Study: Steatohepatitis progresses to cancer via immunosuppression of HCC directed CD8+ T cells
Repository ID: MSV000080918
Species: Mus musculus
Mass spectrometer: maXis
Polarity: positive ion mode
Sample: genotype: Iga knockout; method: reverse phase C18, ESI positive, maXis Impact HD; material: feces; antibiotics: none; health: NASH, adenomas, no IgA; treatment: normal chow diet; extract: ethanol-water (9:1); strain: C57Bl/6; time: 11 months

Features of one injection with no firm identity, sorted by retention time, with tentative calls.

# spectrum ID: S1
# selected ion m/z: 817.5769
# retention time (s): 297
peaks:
568.276	6
539.290	8
391.287	14 C24H39O4+
374.276	7
373.274	100 C24H37O3+
356.263	9
355.262	31 C24H35O2+
295.228	6 C18H31O3+
261.183	8 C17H25O2+
177.057	6
//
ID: Tentative composition C48H81O10+. A better scan would help confirm this. Confidence 0.87.
Structure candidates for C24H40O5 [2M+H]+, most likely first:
- Muricholic acid, CC(CCC(=O)O)C1CCC2C3C(O)C(O)C4CC(O)CCC4(C)C3CCC12C: 0.30
- CC(CCC(=O)O)C1CCC2C3C(O)CC4CC(O)CCC4(C)C3C(O)CC12C: 0.06
- other: 0.64

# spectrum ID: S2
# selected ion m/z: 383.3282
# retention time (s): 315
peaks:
383.324	19 C22H43N2O3+ precursor
381.309	16
381.278	10
381.252	12
381.228	9
376.754	11
365.316	100 C22H41N2O2+
348.288	45 C22H38NO2+
303.135	9
198.121	9
//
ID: Tentative composition C22H43N2O3+. Confidence 0.58.

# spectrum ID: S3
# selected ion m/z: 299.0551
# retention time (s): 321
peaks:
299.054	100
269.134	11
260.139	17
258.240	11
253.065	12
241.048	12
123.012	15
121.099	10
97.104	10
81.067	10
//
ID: Tentative composition C16H11O6+. A better scan would help confirm this.

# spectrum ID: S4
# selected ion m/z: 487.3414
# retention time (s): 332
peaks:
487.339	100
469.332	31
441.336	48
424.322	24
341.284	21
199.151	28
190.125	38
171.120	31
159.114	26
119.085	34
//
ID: Ion formula C30H47O5+; adduct and structure open. Some main peaks are unassigned, so the spectrum may be mixed.

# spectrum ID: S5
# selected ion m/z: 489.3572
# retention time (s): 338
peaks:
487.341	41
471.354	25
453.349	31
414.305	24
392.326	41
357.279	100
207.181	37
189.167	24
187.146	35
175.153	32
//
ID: Ion formula C30H49O5+; adduct and structure open. A better scan would help confirm this. Some main peaks are unassigned, so the spectrum may be mixed.

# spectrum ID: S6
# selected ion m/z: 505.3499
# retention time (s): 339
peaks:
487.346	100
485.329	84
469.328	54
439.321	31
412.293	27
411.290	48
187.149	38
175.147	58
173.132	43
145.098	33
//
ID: Ion C30H49O6+, likely [M+H]+ of C30H48O6; structure open.

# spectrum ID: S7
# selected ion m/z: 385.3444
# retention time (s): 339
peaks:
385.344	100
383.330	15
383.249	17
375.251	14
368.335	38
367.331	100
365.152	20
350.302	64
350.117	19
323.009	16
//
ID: Tentative composition C22H45N2O3+. A better scan would help confirm this.

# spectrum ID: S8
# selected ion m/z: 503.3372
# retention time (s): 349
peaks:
486.336	20 C30H46O5+•
485.329	100
468.326	34 C30H44O4+•
467.318	78 C30H43O4+
449.306	34 C30H41O3+
439.323	41 C29H43O3+
421.313	15
213.165	16 C16H21+
135.120	16
133.099	18
//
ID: Ion formula C30H47O6+; adduct and structure open. A better scan would help confirm this. Confidence 0.96.

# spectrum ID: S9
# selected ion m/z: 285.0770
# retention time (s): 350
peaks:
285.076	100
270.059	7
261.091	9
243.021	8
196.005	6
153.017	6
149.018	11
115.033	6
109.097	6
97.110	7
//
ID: Tentative composition C16H13O5+.

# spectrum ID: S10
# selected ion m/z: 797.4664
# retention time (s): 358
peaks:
797.466	100 C42H69O14+ precursor
635.413	21 C36H59O9+
599.391	20 C36H55O7+
442.373	20
441.376	67 C30H49O2+
424.368	20
423.362	53 C30H47O+
163.060	16 C6H11O5+
159.026	12
141.016	10
//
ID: [M+H]+ of C42H68O14; a weak lead is Soyasaponin III, CC1(C)CC(O)C2(C)CCC3(C)C(=CCC4C5(C)CCC(OC6OC(C(=O)O)C(O)C(O)C6OC6OC(CO)C(O)C(O)C6O)C(C)(CO)C5CCC43C)C2C1 or something close to it. Likely class: Prenol lipids. Confidence 0.65.
Structure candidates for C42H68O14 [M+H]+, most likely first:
- Soyasaponin III, CC1(C)CC(O)C2(C)CCC3(C)C(=CCC4C5(C)CCC(OC6OC(C(=O)O)C(O)C(O)C6OC6OC(CO)C(O)C(O)C6O)C(C)(CO)C5CCC43C)C2C1: 0.65
- CC1(C)CC2C3=CCC4C5(C)CCC(OC6OC(C(=O)O)C(O)C(O)C6OC6OC(CO)C(O)C(O)C6O)C(C)(CO)C5CCC4(C)C3(C)CCC2(C)CC1O: 0.07
- other: 0.28

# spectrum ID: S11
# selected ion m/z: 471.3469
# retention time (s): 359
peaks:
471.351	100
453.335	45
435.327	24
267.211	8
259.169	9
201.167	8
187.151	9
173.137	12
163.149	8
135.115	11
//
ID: Mass differences fit H2O to 453.335, 2 H2O to 435.327.

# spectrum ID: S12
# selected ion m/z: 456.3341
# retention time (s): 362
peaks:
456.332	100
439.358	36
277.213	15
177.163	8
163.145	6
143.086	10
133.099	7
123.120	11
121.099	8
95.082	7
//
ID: Tentative composition C25H46NO6+. A better scan would help confirm this.

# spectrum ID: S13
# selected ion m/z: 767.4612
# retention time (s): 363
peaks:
767.451	33 C41H67O13+ precursor
635.420	20
618.405	14
617.408	16
599.397	22
442.382	32 C30H50O2+•
441.374	100 C30H49O2+
424.366	20
423.365	40
203.180	12 C15H23+
//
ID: [M+H]+ of C41H66O13; a weak lead is Soyasaponin IV, CC1(C)CC(O)C2(C)CCC3(C)C(=CCC4C5(C)CCC(OC6OC(C(=O)O)C(O)C(O)C6OC6OCC(O)C(O)C6O)C(C)(CO)C5CCC43C)C2C1 or something close to it. Confidence 0.55.
Structure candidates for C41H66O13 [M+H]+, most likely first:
- Soyasaponin IV, CC1(C)CC(O)C2(C)CCC3(C)C(=CCC4C5(C)CCC(OC6OC(C(=O)O)C(O)C(O)C6OC6OCC(O)C(O)C6O)C(C)(CO)C5CCC43C)C2C1: 0.16
- other: 0.84

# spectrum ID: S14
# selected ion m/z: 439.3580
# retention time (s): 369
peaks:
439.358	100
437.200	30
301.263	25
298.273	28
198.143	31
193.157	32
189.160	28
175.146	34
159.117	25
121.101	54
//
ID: Ion formula C30H47O2+; adduct and structure open. Some main peaks are unassigned, so the spectrum may be mixed.

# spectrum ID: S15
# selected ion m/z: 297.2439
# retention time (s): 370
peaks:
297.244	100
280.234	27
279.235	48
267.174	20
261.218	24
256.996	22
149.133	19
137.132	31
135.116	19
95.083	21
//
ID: Tentative composition C18H33O3+. Some main peaks are unassigned, so the spectrum may be mixed.

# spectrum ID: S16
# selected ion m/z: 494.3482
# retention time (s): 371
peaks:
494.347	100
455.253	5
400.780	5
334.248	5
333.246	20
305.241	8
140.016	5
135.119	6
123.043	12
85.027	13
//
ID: Tentative composition C28H48NO6+.

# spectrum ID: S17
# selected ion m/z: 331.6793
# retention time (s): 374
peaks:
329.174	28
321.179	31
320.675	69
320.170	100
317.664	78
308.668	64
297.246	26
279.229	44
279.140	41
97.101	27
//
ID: Low-mass fragments fit 97.101 C7H13+.

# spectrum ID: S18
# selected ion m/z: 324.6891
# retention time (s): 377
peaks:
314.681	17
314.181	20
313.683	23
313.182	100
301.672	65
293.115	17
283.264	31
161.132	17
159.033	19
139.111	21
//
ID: No annotation.

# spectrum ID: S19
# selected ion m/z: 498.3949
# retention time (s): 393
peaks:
458.370	36
457.368	100 C30H49O3+
440.354	21 C29H46NO2+
439.358	50 C30H47O2+
421.349	38 C30H45O+
233.191	26 C16H25O+
205.160	38 C14H21O+
185.129	23
177.164	20 C13H21+
173.133	25 C13H17+
//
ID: Tentative composition C32H52NO3+. Confidence 0.68.

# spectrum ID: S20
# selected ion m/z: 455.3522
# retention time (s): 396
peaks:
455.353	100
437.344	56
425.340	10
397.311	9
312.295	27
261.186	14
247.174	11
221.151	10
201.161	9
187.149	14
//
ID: Ion formula C30H47O3+; adduct and structure open.

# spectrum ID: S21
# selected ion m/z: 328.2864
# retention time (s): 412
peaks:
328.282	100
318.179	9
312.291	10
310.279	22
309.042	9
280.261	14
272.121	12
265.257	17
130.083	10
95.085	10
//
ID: Tentative composition C19H38NO3+.

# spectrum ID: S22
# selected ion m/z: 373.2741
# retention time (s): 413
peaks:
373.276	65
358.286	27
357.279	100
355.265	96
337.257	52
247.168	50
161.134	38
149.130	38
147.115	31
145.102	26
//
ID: Ion formula C24H37O3+; adduct and structure open.

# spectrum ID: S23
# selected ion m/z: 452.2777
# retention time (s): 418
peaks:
452.276	76 C21H43NO7P+ precursor
450.273	5
435.268	5
434.272	24
312.262	23
311.260	100 C19H35O3+
280.263	13 C18H34NO+
184.071	6
155.009	12 C3H8O5P+
130.133	4
//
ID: Ion formula C21H43NO7P+; adduct and structure open. A better scan would help confirm this. Confidence 0.97.

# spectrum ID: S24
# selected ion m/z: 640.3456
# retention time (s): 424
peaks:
640.346	76 C29H55NO12P+ precursor
638.411	16
557.303	22
556.308	29
338.276	36
337.276	100
313.275	37 C19H37O3+
220.039	16
188.092	54 C8H14NO4+
152.070	28 C8H10NO2+
//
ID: Ion C29H55NO12P+, likely [M+H]+ of C29H54NO12P; structure open. Confidence 0.71.
Structure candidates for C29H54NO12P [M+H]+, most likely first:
- Hexosyl LPE 18:2, CCCCCC=CCC=CCCCCCCCC(=O)OC(CO)COP(=O)(O)OCCNC1OC(CO)C(O)C(O)C1O: 0.21
- CCCCCC=CCC=CCCCCCCCC(=O)OC(CO)COP(=O)(O)OCCNCC1(O)OCC(O)C(O)C1O: 0.16
- CCCCCC=CCC=CCCCCCCCC(=O)OCC(O)COP(=O)(O)OCCNCC1(O)OCC(O)C(O)C1O: 0.12
- other: 0.51

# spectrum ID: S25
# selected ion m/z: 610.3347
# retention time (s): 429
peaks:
610.334	86 C28H53NO11P+ precursor
574.318	15
557.296	12
556.303	50 C28H47NO8P+
338.277	12
337.274	100 C21H37O3+
176.091	25 C7H14NO4+
158.082	32 C7H12NO3+
140.069	19
122.058	12
//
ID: Tentative composition C28H53NO11P+. Confidence 0.66.

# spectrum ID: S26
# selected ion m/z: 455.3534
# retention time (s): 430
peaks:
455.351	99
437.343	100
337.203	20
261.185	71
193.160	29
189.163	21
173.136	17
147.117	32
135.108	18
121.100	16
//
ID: Ion formula C30H47O3+; adduct and structure open.

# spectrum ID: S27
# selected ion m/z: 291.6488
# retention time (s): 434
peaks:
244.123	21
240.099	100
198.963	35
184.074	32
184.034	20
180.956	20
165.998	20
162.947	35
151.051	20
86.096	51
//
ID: Low-mass fragments fit 86.096 C5H12N+.

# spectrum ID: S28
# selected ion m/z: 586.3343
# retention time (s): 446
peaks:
586.336	100 C26H53NO11P+ precursor
568.329	12
533.310	18 C23H50O11P+
532.302	31 C26H47NO8P+
514.301	14
314.275	23
313.273	76 C19H37O3+
294.074	12
176.093	42 C7H14NO4+
158.083	37
//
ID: Ion C26H53NO11P+, likely [M+H]+ of C26H52NO11P; structure open. Likely class: Glycerophospholipids. Confidence 0.75.

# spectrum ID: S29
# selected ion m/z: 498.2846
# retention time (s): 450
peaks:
498.281	20 C22H45NO9P+ precursor
496.341	52
480.274	11 C22H43NO8P+
393.242	17 C19H38O6P+
314.275	15
313.274	59 C19H37O3+
184.073	100 C5H15NO4P+
155.008	10
106.048	18
88.039	13 C3H6NO2+
//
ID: A weak lead: LPS 16:0, C22H44NO9P, [M+H]+. Confidence 0.67.

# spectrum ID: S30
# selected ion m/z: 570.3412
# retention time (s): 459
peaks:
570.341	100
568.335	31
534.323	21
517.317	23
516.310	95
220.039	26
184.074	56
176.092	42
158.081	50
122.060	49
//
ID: Formula candidates: C33H48NO7+ (81% of fragment height). Under C33H48NO7+: main product ions: 534.323 C33H44NO5+, 517.317 C30H45O7+, 516.310 C33H42NO4+, 176.092 C7H14NO4+, 158.081 C7H12NO3+, 122.060 C7H8NO+. Mass differences fit 3 H2O to 516.310.

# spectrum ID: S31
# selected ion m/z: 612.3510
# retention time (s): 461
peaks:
612.347	68 C28H55NO11P+ precursor
594.352	13
559.318	13
558.320	28 C28H49NO8P+
470.296	10
340.290	21
339.289	100 C21H39O3+
294.076	12
158.080	27 C7H12NO3+
132.095	9
//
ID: Tentative composition C28H55NO11P+. A better scan would help confirm this. Confidence 0.69.

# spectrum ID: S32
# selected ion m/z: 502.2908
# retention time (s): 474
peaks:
502.292	100 C23H46NNaO7P+ precursor
499.341	11
460.251	26
459.251	72 C21H41NaO7P+
441.232	15
365.304	18 C21H42NaO3+
340.289	10
337.207	11
314.284	12
313.280	15
//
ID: Ion C23H46NNaO7P+, likely [M+Na]+ of C23H46NO7P; structure open. Likely class: Glycerophospholipids. Confidence 0.75.

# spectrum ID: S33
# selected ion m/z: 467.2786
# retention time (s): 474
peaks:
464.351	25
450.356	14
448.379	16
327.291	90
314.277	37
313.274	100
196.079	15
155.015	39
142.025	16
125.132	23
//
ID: Ion formula C22H44O8P+; adduct and structure open. A better scan would help confirm this. Some main peaks are unassigned, so the spectrum may be mixed.

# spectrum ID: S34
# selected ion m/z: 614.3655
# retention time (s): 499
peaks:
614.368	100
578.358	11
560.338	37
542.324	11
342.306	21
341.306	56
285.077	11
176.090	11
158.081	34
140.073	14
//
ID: No annotation.
